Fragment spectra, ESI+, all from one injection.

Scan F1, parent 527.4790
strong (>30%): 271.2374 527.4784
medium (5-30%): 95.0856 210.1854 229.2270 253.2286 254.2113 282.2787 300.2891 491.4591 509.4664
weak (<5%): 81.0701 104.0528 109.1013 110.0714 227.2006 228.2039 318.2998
C31H63N2O4+; most likely C31H62N2O4 as [M+H]+. No structure assigned. tR 5.3 min.
Peak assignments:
  m/z 81.0701 C6H9+
  m/z 95.0856 C7H11+
  m/z 210.1854 C13H24NO+
  m/z 227.2006 C14H27O2+
  m/z 229.2270 C13H29N2O+
  m/z 253.2286 C15H29N2O+
  m/z 254.2113 C15H28NO2+
  m/z 271.2374 C15H31N2O2+
  m/z 282.2787 C18H36NO+
  m/z 300.2891 C18H38NO2+
  m/z 318.2998 C18H40NO3+
  m/z 491.4591 C31H59N2O2+ (loss of 2 H2O)
  m/z 509.4664 C31H61N2O3+ (loss of H2O)
  m/z 527.4784 precursor

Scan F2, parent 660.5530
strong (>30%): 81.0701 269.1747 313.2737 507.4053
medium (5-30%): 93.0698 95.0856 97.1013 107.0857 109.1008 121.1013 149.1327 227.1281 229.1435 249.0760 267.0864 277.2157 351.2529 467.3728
Low-mass fragments fit 149.1327 C11H17+, 121.1013 C9H13+, 109.1008 C8H13+, 107.0857 C8H11+, 97.1013 C7H13+, 95.0856 C7H11+, 93.0698 C7H9+, 81.0701 C6H9+. tR 5.9 min.

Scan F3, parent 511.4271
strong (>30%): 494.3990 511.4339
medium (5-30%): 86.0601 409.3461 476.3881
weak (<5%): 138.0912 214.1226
Tentative composition C33H55N2O2+. tR 6.5 min.
Peak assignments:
  m/z 86.0601 C4H8NO+
  m/z 138.0912 C8H12NO+
  m/z 214.1226 C14H16NO+
  m/z 409.3461 C29H45O+
  m/z 476.3881 C33H50NO+ (loss of H2O + NH3)
  m/z 494.3990 C33H52NO2+ (loss of NH3)

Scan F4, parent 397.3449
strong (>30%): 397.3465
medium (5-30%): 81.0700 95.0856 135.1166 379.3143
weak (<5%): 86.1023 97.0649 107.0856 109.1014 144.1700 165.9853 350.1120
Tentative composition C28H45O+. Class: Steroids and steroid derivatives. A better scan would help confirm this. tR 6.9 min.
Peak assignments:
  m/z 81.0700 C6H9+
  m/z 95.0856 C7H11+
  m/z 97.0649 C6H9O+
  m/z 107.0856 C8H11+
  m/z 109.1014 C8H13+
  m/z 135.1166 C10H15+
  m/z 397.3465 precursor

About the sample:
Organism or sample type: Zea mays
MS platform: Q-Exactive
Study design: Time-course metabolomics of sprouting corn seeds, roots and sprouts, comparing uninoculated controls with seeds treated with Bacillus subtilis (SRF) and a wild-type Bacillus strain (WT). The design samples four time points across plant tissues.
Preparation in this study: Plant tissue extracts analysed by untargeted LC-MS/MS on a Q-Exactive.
Material: seed
Treatment: uninoculated control
Time: time point T1
Title: Corn Time Laps II
Keywords: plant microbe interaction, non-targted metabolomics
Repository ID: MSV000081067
